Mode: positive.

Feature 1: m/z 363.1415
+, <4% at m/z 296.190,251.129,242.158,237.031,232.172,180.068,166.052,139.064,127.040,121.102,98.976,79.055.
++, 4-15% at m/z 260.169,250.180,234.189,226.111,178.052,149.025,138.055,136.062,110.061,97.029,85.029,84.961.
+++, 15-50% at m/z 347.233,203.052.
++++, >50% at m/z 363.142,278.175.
Composition C17H24NaO7+; not identified further. This scan alone may not settle the call. Much of the strong signal is not assigned to this ion. Retention 141 s.

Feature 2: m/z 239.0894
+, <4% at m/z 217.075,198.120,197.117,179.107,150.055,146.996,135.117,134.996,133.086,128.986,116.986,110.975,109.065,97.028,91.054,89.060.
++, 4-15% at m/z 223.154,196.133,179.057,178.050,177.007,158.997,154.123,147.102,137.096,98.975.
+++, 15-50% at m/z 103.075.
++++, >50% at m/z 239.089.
Ion formula probably C10H16NaO5+. Another ion of the same compound would help confirm this. Retention 140 s.

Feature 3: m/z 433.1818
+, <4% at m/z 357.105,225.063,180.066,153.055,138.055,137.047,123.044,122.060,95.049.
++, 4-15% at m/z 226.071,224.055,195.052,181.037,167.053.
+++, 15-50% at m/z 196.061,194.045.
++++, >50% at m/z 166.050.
Likely formula C18H25NO10 ([M+NH4]+, ion C18H29N2O10+). (p = 0.81). Retention 142 s.
Peak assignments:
  166.050 C8H8NO3+
  194.045 C9H8NO4+
  196.061 C9H10NO4+
  224.055 C10H10NO5+
  226.071 C10H12NO5+

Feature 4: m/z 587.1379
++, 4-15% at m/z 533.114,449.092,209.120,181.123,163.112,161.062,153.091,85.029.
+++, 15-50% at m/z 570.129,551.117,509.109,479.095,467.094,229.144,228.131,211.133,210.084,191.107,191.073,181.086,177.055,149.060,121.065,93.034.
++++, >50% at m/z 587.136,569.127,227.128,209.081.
Likely formula C26H28O14 ([M+Na]+, ion C26H28NaO14+). (p = 0.74). Retention 135 s.
Peak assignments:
  85.029 C4H5O2+
  93.034 C6H5O+
  121.065 C8H9O+
  149.060 C9H9O2+
  153.091 C9H13O2+
  163.112 C11H15O+
  177.055 C10H9O3+
  181.086 C10H13O3+
  181.123 C11H17O2+
  191.107 C12H15O2+
  209.081 C11H13O4+
  211.133 C12H19O3+
  227.128 C12H19O4+
  229.144 C12H21O4+
  467.094 C22H20NaO10+ (C4H8O4 lost)
  479.095 C23H20NaO10+ (C3H8O4 lost)
  509.109 C26H21O11+ (H7NaO3 lost)
  569.127 C26H26NaO13+ (H2O lost)
  587.136 precursor

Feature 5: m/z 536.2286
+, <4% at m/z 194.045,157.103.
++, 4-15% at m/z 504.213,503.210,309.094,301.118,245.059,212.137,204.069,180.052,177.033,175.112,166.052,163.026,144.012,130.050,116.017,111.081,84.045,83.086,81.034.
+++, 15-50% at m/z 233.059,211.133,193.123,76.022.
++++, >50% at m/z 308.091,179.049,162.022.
Likely formula C22H37N3O10S ([M+H]+, ion C22H38N3O10S+). Likely class: Carboxylic acids and derivatives. (p = 0.75). Retention 138 s.
Peak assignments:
  76.022 C2H6NS+
  81.034 C5H5O+
  83.086 C6H11+
  84.045 C4H6NO+
  111.081 C7H11O+
  116.017 C4H6NOS+
  130.050 C5H8NO3+
  144.012 C5H6NO2S+
  162.022 C5H8NO3S+
  175.112 C12H15O+
  193.123 C12H17O2+
  204.069 C8H14NO3S+
  211.133 C12H19O3+
  308.091 C10H18N3O6S+

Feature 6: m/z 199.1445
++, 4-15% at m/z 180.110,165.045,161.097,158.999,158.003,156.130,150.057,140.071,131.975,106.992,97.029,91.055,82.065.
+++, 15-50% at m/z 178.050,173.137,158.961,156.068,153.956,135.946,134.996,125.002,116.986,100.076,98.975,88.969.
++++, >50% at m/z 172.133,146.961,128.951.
Ion formula probably C10H19N2O2+. Another ion of the same compound would help confirm this. Much of the strong signal is not assigned to this ion. Retention 141 s.

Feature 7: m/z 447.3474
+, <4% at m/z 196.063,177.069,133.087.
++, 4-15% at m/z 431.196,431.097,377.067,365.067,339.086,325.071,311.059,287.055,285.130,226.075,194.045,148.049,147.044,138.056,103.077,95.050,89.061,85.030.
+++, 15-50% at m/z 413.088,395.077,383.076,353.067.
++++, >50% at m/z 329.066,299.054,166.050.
Ion formula probably C28H47O4+. This scan alone may not settle the call. Much of the strong signal is not assigned to this ion. Retention 141 s.

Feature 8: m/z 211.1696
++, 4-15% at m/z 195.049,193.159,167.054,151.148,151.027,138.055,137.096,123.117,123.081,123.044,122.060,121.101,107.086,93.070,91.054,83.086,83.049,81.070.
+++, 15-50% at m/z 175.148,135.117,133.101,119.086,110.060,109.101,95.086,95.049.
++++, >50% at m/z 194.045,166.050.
Likely formula C13H22O2 ([M+H]+, ion C13H23O2+). Much of the strong signal is not assigned to this ion. Retention 135 s.

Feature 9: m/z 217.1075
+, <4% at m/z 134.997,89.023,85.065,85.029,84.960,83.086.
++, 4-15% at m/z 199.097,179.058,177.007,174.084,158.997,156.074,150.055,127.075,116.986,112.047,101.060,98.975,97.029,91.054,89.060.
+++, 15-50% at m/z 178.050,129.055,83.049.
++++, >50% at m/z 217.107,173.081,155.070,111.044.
[M+H]+ of C10H16O5; best candidate, uncertain: Lactone G (AA-DEG), O=C1CCCCC(=O)OCCOCCO1. (p = 0.61). Retention 140 s.
Peak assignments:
  83.049 C5H7O+ (C5H10O4 lost)
  89.060 C4H9O2+ (C6H8O3 lost)
  91.054 C7H7+ (C3H10O5 lost)
  97.029 C5H5O2+ (C5H12O3 lost)
  101.060 C5H9O2+ (C5H8O3 lost)
  111.044 C6H7O2+ (C4H10O3 lost)
  127.075 C7H11O2+ (C3H6O3 lost)
  129.055 C6H9O3+ (C4H8O2 lost)
  155.070 C8H11O3+ (C2H6O2 lost)
  173.081 C8H13O4+ (C2H4O lost)
  199.097 C10H15O4+ (H2O lost)
  217.107 precursor
Candidates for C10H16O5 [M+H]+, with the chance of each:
  Lactone G (AA-DEG), O=C1CCCCC(=O)OCCOCCO1, p=0.61
  something else, p=0.39

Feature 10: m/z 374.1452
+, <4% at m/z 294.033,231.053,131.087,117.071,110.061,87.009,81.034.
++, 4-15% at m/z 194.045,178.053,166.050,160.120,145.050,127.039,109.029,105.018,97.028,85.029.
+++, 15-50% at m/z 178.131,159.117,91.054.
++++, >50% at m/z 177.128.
Tentatively O=C(O)CC(=O)OCC1OC(OCc2ccccc2)C(O)C(O)C1O or a related isomer (C16H20O9, [M+NH4]+). (p = 0.61). Retention 141 s.
Peak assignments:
  85.029 C4H5O2+
  91.054 C7H7+
  97.028 C5H5O2+
  105.018 C3H5O4+
  109.029 C6H5O2+
  127.039 C6H7O3+
  145.050 C6H9O4+
  159.117 C12H15+
  166.050 C8H8NO3+
  177.128 C12H17O+ (C4H7NO8 lost)
  194.045 C9H8NO4+ (C7H16O5 lost)
Candidates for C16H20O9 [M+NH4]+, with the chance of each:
  O=C(O)CC(=O)OCC1OC(OCc2ccccc2)C(O)C(O)C1O, p=0.61
  something else, p=0.39

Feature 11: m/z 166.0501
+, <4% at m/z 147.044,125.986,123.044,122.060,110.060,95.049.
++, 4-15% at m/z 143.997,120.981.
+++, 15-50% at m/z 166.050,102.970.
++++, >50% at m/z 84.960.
Reads as calcium adduct ion (CaC2H12N3O3+). (p = 0.59). Retention 136 s.

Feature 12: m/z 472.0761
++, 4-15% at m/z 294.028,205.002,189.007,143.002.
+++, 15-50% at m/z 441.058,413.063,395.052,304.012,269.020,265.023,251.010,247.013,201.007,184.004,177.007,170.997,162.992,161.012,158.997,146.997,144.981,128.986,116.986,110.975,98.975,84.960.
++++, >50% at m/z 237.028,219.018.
Likely metal adduct ion. (p = 0.78). Retention 142 s.

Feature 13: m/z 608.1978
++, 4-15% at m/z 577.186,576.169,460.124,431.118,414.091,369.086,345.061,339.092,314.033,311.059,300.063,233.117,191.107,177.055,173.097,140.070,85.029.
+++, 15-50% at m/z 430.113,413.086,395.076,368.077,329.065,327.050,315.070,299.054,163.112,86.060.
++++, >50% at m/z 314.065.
Ion formula probably C28H34NO14+. This scan alone may not settle the call. (p = 0.71). Retention 138 s.
Peak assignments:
  85.029 C4H5O2+
  86.060 C4H8NO+
  140.070 C7H10NO2+
  163.112 C11H15O+
  173.097 C12H13O+
  177.055 C10H9O3+
  191.107 C12H15O2+
  233.117 C14H17O3+
  299.054 C16H11O6+
  314.065 C16H12NO6+
  327.050 C17H11O7+
  329.065 C17H13O7+
  339.092 C12H19O11+
  345.061 C17H13O8+
  368.077 C19H14NO7+
  413.086 C21H17O9+ (C7H17NO5 lost)
  430.113 C21H20NO9+ (C7H14O5 lost)
  460.124 C22H22NO10+ (C6H12O4 lost)
  576.169 C27H30NO13+ (CH4O lost)

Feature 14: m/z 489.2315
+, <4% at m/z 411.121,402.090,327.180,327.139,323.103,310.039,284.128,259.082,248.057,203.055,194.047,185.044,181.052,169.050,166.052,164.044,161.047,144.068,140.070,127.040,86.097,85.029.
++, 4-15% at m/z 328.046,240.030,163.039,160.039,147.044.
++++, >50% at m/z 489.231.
Ion formula probably C21H38NaO11+. Another ion of the same compound would help confirm this. Retention 139 s.

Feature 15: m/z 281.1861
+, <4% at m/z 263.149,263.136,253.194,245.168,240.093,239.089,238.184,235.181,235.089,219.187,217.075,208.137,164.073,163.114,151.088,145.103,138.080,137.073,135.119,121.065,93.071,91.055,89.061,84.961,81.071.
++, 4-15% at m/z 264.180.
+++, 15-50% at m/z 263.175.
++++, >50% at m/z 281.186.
Likely formula C15H24N2O3 ([M+H]+, ion C15H25N2O3+). (p = 0.84). Retention 139 s.
Peak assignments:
  121.065 C8H9O+ (C7H16N2O2 lost)
  235.181 C14H23N2O+ (CH2O2 lost)
  263.175 C15H23N2O2+ (H2O lost)
  281.186 precursor

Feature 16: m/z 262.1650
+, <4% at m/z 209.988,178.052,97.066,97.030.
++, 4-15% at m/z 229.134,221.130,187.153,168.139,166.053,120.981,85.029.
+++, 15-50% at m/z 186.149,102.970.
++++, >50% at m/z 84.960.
Fragments with one fitting formula: 168.139 C10H18NO+, 85.029 C4H5O2+. No formula scored well. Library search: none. Retention 140 s.

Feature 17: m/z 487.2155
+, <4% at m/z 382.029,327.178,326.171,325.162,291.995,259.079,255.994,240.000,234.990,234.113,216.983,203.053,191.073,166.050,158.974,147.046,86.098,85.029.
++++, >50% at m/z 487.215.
Precursor loses C6H10O5 to 325.162. Fragments with one fitting formula: 85.029 C4H5O2+. No formula scored well. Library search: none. Retention 144 s.

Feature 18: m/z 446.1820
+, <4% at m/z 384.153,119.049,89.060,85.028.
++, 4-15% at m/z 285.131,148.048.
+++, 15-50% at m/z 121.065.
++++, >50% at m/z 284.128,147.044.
Tentatively O=C(C=Cc1ccc(OC2OC(CO)C(O)C(O)C2O)cc1)NCCc1ccc(O)cc1 or a related isomer (C23H27NO8, [M+H]+). Likely class: Organooxygen compounds. (p = 0.52). Retention 138 s.
Peak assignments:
  121.065 C8H9O+
  147.044 C9H7O2+
  284.128 C17H18NO3+ (C6H10O5 lost)
Candidates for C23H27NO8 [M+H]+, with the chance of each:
  O=C(C=Cc1ccc(O)cc1)NCCc1ccc(OC2OC(CO)C(O)C(O)C2O)cc1, p=0.30
  O=C(C=Cc1ccc(OC2OC(CO)C(O)C(O)C2O)cc1)NCCc1ccc(O)cc1, p=0.30
  something else, p=0.40

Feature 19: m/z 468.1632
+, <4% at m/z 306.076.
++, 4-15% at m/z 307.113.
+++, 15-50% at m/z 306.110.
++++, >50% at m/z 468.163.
Ion formula probably C23H27NNaO8+. (p = 0.88). Retention 138 s.
Peak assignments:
  306.110 C17H17NNaO3+ (C6H10O5 lost)
  468.163 precursor

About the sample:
Source: Zea mays
Acquired on: Q-Exactive
Preparation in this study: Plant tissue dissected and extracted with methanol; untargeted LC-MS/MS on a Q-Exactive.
Extract: methanol
Material: corn plant tissue
Treatment: untreated control
Study: Corn-Bacillus Interaction V
